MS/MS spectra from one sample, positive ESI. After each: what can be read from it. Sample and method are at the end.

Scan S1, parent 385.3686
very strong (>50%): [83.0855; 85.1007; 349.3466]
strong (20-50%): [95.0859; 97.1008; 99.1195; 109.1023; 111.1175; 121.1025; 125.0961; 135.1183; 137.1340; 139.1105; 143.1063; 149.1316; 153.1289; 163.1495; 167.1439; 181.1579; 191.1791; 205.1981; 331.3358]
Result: Ion C24H49O3+, likely [M+H]+ of C24H48O3; structure open. Likely class: Fatty Acyls. (p = 0.87). Elutes at 7.5 min.
Ranked candidates for C24H48O3 [M+H]+: 24-hydroxytetracosanoate, O=C(O)CCCCCCCCCCCCCCCCCCCCCCCO: 0.19 | 8-hydroxytetracosanoic acid, CCCCCCCCCCCCCCCCC(O)CCCCCCC(=O)O: 0.04 | other: 0.77
Peak formulas, by exact mass: 83.0855: C6H11+ | 85.1007: C6H13+ | 95.0859: C7H11+ | 97.1008: C7H13+ | 111.1175: C8H15+ | 125.0961: C8H13O+ | 143.1063: C8H15O2+ | 149.1316: C11H17+ | 167.1439: C11H19O+ | 181.1579: C12H21O+ | 191.1791: C14H23+ | 331.3358: C24H43+ | 349.3466: C24H45O+

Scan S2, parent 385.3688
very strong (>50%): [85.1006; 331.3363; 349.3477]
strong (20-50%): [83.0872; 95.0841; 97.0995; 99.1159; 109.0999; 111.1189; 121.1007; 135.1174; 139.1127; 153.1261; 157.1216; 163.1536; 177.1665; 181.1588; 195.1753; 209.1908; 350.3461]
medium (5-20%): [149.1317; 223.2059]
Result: Best ion formula, uncertain: C24H49O3+. A better scan would help confirm this. (p = 0.70). Elutes at 7.5 min.
Ranked candidates for C24H48O3 [M+H]+: 24-hydroxytetracosanoate, O=C(O)CCCCCCCCCCCCCCCCCCCCCCCO: 0.10 | other: 0.90
Peak formulas, by exact mass: 85.1006: C6H13+ | 99.1159: C7H15+ | 121.1007: C9H13+ | 135.1174: C10H15+ | 139.1127: C9H15O+ | 149.1317: C11H17+ | 157.1216: C9H17O2+ | 181.1588: C12H21O+ | 209.1908: C14H25O+ | 331.3363: C24H43+ | 349.3477: C24H45O+

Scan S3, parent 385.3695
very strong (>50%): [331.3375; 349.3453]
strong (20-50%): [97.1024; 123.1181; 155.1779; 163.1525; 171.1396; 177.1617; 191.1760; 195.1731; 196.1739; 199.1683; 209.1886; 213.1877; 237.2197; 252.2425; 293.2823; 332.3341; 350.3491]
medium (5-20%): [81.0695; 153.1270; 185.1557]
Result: Best ion formula, uncertain: C24H49O3+. A better scan would help confirm this. Much of the strong signal is not assigned to this ion. Elutes at 7.6 min.

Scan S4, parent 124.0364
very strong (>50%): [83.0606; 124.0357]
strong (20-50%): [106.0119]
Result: Best ion formula, uncertain: C4H7NNaO2+. A better scan would help confirm this. Elutes at 7.6 min.

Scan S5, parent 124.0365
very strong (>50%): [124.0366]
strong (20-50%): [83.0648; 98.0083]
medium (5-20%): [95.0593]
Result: Best ion formula, uncertain: C4H7NNaO2+. A better scan would help confirm this. Elutes at 7.6 min.

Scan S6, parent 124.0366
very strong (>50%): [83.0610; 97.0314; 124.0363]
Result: Best ion formula, uncertain: C4H7NNaO2+. A better scan would help confirm this. Elutes at 7.7 min.

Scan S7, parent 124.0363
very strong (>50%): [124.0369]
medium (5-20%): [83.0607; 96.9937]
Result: Best ion formula, uncertain: C4H7NNaO2+. A better scan would help confirm this. Elutes at 7.7 min.

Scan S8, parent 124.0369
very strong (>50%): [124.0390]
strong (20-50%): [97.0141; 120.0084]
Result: Best ion formula, uncertain: C4H7NNaO2+. A better scan would help confirm this. Elutes at 7.8 min.

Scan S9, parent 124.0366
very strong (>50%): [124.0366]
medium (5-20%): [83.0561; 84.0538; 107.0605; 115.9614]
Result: Best ion formula, uncertain: C4H7NNaO2+. A better scan would help confirm this. Elutes at 7.8 min.

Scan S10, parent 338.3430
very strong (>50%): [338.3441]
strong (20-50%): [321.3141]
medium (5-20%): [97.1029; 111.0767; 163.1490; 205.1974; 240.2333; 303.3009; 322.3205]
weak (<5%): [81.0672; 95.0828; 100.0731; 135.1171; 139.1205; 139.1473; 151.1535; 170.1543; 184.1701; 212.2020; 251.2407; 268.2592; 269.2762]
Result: By mass alone: 170.1543 C10H20NO+, 135.1171 C10H15+. Elutes at 7.8 min.

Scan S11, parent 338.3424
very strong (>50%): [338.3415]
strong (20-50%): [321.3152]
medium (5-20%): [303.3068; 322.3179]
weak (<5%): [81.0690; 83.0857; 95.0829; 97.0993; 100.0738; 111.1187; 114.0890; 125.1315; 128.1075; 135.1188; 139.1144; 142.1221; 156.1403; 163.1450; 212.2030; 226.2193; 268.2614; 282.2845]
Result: Ion formula C22H44NO+; adduct and structure open. A better scan would help confirm this. Elutes at 7.8 min.

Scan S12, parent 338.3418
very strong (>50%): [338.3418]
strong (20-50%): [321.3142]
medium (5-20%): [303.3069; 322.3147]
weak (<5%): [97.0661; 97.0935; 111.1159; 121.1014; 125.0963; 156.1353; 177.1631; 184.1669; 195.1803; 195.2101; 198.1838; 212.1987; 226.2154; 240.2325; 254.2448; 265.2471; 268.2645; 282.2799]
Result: A weak lead: FA 22:1 amide, C22H43NO, [M+H]+. (p = 0.56). Elutes at 7.8 min.
Peak formulas, by exact mass: 111.1159: C8H15+ | 121.1014: C9H13+ | 125.0963: C8H13O+ | 177.1631: C13H21+ | 195.2101: C14H27+ | 240.2325: C15H30NO+ | 268.2645: C17H34NO+ | 282.2799: C18H36NO+ | 321.3142: C22H41O+ | 338.3418: C22H44NO+ (precursor)

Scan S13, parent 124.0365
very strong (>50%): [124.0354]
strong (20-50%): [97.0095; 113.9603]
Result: Best ion formula, uncertain: C4H7NNaO2+. A better scan would help confirm this. Elutes at 7.9 min.

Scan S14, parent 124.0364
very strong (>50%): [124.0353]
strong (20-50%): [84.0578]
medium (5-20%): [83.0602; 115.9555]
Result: Best ion formula, uncertain: C4H7NNaO2+. A better scan would help confirm this. Elutes at 7.9 min.

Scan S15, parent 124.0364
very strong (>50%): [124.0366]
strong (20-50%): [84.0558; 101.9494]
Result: Best ion formula, uncertain: C4H7NNaO2+. A better scan would help confirm this. Elutes at 8.0 min.

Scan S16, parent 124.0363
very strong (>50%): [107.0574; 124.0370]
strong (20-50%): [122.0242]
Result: Best ion formula, uncertain: C4H7NNaO2+. A better scan would help confirm this. Elutes at 8.0 min.

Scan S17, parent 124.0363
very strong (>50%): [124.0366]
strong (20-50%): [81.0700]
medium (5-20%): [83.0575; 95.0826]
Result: Best ion formula, uncertain: C4H7NNaO2+. A better scan would help confirm this. Elutes at 8.1 min.

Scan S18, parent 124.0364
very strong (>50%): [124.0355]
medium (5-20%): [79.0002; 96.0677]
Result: Best ion formula, uncertain: C4H7NNaO2+. A better scan would help confirm this. Elutes at 8.1 min.

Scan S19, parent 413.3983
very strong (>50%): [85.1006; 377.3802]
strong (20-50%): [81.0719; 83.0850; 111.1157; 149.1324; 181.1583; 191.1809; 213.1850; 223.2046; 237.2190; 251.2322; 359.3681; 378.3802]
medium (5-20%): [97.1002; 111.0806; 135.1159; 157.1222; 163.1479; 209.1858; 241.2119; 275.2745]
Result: Best ion formula, uncertain: C26H53O3+. A better scan would help confirm this. Elutes at 8.2 min.

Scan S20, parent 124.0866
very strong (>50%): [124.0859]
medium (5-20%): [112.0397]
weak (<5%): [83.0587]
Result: Ion formula C6H10N3+; adduct and structure open. A better scan would help confirm this. Elutes at 8.2 min.

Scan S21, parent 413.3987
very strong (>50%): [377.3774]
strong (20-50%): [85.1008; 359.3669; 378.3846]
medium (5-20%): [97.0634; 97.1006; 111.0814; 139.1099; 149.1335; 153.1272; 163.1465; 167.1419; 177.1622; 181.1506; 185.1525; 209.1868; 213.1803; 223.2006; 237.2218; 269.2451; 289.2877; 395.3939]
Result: Tentatively 26-hydroxyhexacosanoate, O=C(O)CCCCCCCCCCCCCCCCCCCCCCCCCO or a related isomer (C26H52O3, [M+H]+). Elutes at 8.2 min.

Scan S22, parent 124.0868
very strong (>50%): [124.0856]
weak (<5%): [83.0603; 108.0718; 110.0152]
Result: Ion formula C6H10N3+; adduct and structure open. Elutes at 8.3 min.
